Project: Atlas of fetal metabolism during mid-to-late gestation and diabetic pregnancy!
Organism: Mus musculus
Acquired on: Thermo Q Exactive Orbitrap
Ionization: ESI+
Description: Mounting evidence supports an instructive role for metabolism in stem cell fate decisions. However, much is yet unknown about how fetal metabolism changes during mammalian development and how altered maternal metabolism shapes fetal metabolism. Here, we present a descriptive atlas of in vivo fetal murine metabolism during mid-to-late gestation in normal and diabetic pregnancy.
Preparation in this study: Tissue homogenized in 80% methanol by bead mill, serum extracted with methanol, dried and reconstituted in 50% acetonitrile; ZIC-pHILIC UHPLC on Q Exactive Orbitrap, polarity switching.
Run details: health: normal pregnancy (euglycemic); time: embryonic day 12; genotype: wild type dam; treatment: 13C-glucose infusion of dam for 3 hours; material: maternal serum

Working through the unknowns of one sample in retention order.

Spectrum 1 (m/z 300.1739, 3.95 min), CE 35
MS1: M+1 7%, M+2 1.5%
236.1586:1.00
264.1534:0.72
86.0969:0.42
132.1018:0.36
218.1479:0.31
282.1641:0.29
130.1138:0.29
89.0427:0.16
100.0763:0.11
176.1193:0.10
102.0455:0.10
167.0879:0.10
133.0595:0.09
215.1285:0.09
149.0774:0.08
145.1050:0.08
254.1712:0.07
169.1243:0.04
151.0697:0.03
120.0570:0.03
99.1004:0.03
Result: Neutral losses: H2O to 282.1641, 2 H2O to 264.1534, CH2O2 + H2O to 236.1586. Low-mass fragments fit 100.0763 C5H10NO+, 86.0969 C5H12N+.

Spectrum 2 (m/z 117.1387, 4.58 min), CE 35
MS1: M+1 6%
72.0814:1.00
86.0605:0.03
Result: C6H17N2+; most likely C6H16N2 as [M+H]+. No structure assigned. Class: Organonitrogen compounds.
Annotated peaks: 72.0814 = C4H10N+
Ranked candidates for C6H16N2 [M+H]+: Tetramethylethylenediamine, CN(C)CCN(C)C: 39%; N,N'-Diethylethylenediamine, CCNCCNCC: 24%; 1-N-ethyl-1-N',1-N'-dimethylethane-1,1-diamine, CCNC(C)N(C)C: 6%; none of these: 31%

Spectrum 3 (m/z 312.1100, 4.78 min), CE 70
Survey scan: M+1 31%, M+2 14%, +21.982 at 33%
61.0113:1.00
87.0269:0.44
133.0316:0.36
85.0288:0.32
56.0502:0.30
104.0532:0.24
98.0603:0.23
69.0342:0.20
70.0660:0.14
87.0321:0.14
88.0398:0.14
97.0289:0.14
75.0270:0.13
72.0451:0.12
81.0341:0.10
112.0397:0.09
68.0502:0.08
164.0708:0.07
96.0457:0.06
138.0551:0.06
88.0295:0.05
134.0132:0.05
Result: Low-mass fragments fit 112.0397 C5H6NO2+, 97.0289 C5H5O2+, 88.0398 C3H6NO2+, 85.0288 C4H5O2+, 81.0341 C5H5O+, 72.0451 C3H6NO+, 70.0660 C4H8N+, 69.0342 C4H5O+, 68.0502 C4H6N+, 56.0502 C3H6N+.

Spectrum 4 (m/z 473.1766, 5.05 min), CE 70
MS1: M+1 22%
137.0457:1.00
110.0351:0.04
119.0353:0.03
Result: No confident match or formula.

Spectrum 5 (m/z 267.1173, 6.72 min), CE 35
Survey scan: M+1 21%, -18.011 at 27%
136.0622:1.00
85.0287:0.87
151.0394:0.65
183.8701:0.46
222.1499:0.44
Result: Best ion formula, uncertain: C9H19N2O7+. Another ion of the same compound would help confirm this.
Annotated peaks: 151.0394 = C8H7O3+; 136.0622 = C7H8N2O+•; 85.0287 = C4H5O2+

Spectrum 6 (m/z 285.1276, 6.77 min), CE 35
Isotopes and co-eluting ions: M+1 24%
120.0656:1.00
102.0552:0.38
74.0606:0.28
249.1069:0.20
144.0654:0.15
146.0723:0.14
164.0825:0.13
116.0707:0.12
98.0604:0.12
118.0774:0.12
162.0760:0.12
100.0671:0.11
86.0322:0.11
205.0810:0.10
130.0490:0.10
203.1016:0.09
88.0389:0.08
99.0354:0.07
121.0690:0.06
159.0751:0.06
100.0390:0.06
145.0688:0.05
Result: Neutral losses: 2 H2O to 249.1069. Low-mass fragments fit 144.0654 C6H10NO3+, 120.0656 C4H10NO3+, 116.0707 C5H10NO2+, 102.0552 C4H8NO2+, 100.0390 C4H6NO2+, 88.0389 C3H6NO2+, 74.0606 C3H8NO+. Formula candidates: C9H21N2O8+ 0.23.

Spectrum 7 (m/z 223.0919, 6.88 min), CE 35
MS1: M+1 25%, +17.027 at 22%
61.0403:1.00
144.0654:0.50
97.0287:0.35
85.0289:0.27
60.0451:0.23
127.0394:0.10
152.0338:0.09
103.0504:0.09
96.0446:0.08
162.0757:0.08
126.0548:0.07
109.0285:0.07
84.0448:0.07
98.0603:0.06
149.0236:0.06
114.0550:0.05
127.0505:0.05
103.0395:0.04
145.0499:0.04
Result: Neutral losses: C6H10O5 to 61.0403. Low-mass fragments fit 144.0654 C6H10NO3+, 114.0550 C5H8NO2+, 85.0289 C4H5O2+, 84.0448 C4H6NO+, 60.0451 C2H6NO+.

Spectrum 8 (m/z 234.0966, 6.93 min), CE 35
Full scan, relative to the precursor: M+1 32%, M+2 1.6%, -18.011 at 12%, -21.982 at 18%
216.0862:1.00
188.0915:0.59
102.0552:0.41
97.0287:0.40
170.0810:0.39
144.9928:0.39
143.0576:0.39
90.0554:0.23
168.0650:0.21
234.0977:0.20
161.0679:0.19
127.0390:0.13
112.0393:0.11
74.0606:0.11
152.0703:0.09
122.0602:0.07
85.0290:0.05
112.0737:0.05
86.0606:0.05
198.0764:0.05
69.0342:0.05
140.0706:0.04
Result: Neutral losses: H2O to 216.0862, CH2O2 to 188.0915, CH2O2 + H2O to 170.0810, C5H8O4 to 102.0552. Low-mass fragments fit 112.0393 C5H6NO2+, 102.0552 C4H8NO2+, 90.0554 C3H8NO2+, 86.0606 C4H8NO+, 85.0290 C4H5O2+, 74.0606 C3H8NO+.

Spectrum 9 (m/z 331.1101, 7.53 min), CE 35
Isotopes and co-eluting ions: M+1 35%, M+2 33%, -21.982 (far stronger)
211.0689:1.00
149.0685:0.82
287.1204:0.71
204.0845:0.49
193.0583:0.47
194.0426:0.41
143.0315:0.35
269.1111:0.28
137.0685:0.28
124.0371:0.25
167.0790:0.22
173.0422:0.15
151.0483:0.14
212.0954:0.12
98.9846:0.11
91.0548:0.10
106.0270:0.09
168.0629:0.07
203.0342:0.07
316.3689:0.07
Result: Neutral losses: CO2 to 287.1204, C6H12O6 to 151.0483. Low-mass fragments fit 91.0548 C7H7+.

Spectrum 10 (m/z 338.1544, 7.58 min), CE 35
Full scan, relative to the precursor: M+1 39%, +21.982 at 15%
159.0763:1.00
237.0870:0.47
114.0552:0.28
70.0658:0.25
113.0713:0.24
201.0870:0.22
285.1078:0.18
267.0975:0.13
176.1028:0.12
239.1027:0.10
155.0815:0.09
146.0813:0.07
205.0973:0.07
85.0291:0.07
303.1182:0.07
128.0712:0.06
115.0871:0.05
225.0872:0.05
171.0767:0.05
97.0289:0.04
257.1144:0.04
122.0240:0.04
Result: Neutral losses: C6H10O5 to 176.1028. Low-mass fragments fit 159.0763 C6H11N2O3+, 146.0813 C6H12NO3+, 128.0712 C6H10NO2+, 114.0552 C5H8NO2+, 113.0713 C5H9N2O+, 85.0291 C4H5O2+, 70.0658 C4H8N+.

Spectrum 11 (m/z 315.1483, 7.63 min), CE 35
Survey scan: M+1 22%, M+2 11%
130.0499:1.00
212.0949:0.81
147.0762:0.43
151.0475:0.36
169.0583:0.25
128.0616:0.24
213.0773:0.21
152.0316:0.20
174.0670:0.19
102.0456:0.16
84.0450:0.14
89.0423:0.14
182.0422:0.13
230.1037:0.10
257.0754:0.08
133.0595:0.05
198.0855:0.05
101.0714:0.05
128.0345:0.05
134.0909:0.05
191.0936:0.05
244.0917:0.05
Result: Low-mass fragments fit 147.0762 C5H11N2O3+, 130.0499 C5H8NO3+, 84.0450 C4H6NO+.

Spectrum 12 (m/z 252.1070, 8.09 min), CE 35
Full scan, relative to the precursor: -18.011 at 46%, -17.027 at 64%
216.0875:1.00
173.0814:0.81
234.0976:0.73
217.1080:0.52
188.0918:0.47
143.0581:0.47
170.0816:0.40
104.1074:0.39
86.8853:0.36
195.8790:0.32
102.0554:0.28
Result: [M+H]+ of C9H17NO7; best candidate, uncertain: O=C(O)CCC(NCC(O)C(O)CO)C(=O)O.
Annotated peaks: 234.0976 = C9H16NO6+; 216.0875 = C9H14NO5+; 188.0918 = C8H14NO4+; 173.0814 = C8H13O4+; 170.0816 = C8H12NO3+; 104.1074 = C5H14NO+; 102.0554 = C4H8NO2+
Ranked candidates for C9H17NO7 [M+H]+: O=C(O)CCC(NCC(O)C(O)CO)C(=O)O: 58%; CC(NC(C=O)C(O)C(O)C(O)CO)C(=O)O: 17%; N-(1-deoxy-fructopyranos-1-yl)-alanine betaine, CC(NCC1(O)OCC(O)C(O)C1O)C(=O)O: 7%; N-(1-Deoxy-1-fructosyl)alanine, CC(NCC1(O)OC(CO)C(O)C1O)C(=O)O: 3%; none of these: 15%

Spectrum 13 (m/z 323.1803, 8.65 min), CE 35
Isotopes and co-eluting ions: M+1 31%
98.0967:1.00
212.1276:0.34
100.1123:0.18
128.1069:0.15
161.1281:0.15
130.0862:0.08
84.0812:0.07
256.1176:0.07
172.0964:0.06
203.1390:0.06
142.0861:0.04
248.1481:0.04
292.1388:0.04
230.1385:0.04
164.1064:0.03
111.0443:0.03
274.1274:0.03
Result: Neutral losses: C6H10O5 to 161.1281. Formula candidates: C13H27N2O7+ 0.60. If right, neutral C13H26N2O7, [M+H]+. Under C13H27N2O7+: main product ions: 256.1176 C12H18NO5+, 212.1276 C11H18NO3+, 203.1390 C9H19N2O3+, 172.0964 C8H14NO3+, 161.1281 C7H17N2O2+, 130.0862 C6H12NO2+, 128.1069 C7H14NO+, 100.1123 C6H14N+, 98.0967 C6H12N+, 84.0812 C5H10N+.

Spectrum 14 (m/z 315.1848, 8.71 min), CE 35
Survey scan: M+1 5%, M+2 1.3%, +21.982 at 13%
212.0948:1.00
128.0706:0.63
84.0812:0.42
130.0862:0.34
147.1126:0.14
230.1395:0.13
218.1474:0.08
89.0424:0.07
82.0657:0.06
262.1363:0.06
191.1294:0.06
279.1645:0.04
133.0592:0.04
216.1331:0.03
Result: Low-mass fragments fit 147.1126 C6H15N2O2+, 84.0812 C5H10N+, 82.0657 C5H8N+.

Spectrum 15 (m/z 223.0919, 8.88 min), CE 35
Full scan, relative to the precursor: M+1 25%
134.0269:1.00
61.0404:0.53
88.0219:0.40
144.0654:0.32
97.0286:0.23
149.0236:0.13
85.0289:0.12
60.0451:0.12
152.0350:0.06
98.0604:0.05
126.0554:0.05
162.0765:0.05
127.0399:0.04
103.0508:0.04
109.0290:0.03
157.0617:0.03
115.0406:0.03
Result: Neutral losses: C6H10O5 to 61.0404. Low-mass fragments fit 144.0654 C6H10NO3+, 85.0289 C4H5O2+, 60.0451 C2H6NO+.

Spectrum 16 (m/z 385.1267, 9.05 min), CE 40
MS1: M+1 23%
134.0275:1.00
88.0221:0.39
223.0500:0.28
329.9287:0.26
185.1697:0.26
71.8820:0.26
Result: [M+H]+ of C14H20N6O5S; best candidate, uncertain: S-adenosylhomocysteine, Nc1ncnc2c1ncn2C1OC(CSCCC(N)C(=O)O)C(O)C1O. Class: 5'-deoxyribonucleosides.
Annotated peaks: 134.0275 = C4H8NO2S+; 88.0221 = C3H6NS+
Ranked candidates for C14H20N6O5S [M+H]+: S-adenosylhomocysteine, Nc1ncnc2c1ncn2C1OC(CSCCC(N)C(=O)O)C(O)C1O: 62%; none of these: 38%

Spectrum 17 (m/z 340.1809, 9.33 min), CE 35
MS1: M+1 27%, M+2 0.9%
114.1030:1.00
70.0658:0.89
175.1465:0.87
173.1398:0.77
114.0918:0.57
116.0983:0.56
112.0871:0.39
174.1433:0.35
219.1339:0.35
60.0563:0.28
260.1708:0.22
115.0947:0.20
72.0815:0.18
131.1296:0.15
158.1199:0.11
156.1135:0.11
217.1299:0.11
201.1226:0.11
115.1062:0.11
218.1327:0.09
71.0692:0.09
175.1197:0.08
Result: Low-mass fragments fit 131.1296 C5H15N4+, 72.0815 C4H10N+, 70.0658 C4H8N+.

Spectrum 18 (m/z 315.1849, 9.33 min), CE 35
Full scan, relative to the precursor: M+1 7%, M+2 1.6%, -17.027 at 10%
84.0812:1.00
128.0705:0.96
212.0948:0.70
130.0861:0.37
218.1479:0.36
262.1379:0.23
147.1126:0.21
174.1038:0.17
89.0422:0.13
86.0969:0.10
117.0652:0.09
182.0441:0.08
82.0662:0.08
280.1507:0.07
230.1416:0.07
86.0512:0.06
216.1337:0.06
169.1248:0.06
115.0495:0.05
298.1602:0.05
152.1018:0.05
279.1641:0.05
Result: Low-mass fragments fit 147.1126 C6H15N2O2+, 117.0652 C4H9N2O2+, 115.0495 C4H7N2O2+, 86.0969 C5H12N+, 84.0812 C5H10N+, 82.0662 C5H8N+.

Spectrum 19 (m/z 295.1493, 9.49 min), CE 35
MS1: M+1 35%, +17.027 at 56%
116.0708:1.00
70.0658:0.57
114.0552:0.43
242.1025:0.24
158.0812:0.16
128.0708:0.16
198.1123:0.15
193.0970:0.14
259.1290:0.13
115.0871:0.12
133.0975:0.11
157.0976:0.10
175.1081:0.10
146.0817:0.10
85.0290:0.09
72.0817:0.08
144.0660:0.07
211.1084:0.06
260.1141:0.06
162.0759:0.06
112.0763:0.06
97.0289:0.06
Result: Neutral losses: 2 H2O to 259.1290, C6H10O5 to 133.0975, C6H12O6 to 115.0871. Low-mass fragments fit 146.0817 C6H12NO3+, 144.0660 C6H10NO3+, 116.0708 C5H10NO2+, 115.0871 C5H11N2O+, 114.0552 C5H8NO2+, 112.0763 C6H10NO+, 97.0289 C5H5O2+, 85.0290 C4H5O2+, 72.0817 C4H10N+, 70.0658 C4H8N+. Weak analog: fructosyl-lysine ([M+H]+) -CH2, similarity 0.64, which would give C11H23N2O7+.

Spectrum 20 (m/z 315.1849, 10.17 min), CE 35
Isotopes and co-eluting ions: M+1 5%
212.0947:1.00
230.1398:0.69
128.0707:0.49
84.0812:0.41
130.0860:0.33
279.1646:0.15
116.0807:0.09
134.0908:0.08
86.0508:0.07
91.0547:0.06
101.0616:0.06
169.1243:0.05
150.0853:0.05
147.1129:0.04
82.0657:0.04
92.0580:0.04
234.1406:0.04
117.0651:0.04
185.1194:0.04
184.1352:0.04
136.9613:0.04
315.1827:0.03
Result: Neutral losses: 2 H2O to 279.1646. Low-mass fragments fit 91.0547 C7H7+, 84.0812 C5H10N+.

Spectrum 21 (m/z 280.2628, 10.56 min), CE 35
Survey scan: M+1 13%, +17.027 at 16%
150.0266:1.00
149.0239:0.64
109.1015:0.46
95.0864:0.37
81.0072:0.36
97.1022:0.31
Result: Best ion formula, uncertain: C18H34NO+. Some main peaks are unassigned, so the spectrum may be mixed.

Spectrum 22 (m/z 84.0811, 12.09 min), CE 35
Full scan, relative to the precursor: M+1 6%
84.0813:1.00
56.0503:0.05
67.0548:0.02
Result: Best ion formula, uncertain: C5H10N+.
Annotated peaks: 84.0813 = C5H10N+ (precursor); 67.0548 = C5H7+; 56.0503 = C3H6N+
Ranked candidates for C5H9N [M+H]+: 1,2,3,6-Tetrahydropyridine, C1=CCNCC1: 5%; 2-methyl-3-methylideneazetidine, C=C1CNC1C: 5%; 2-Methylbutyronitrile, CCC(C)C#N: 4%; none of these: 86%
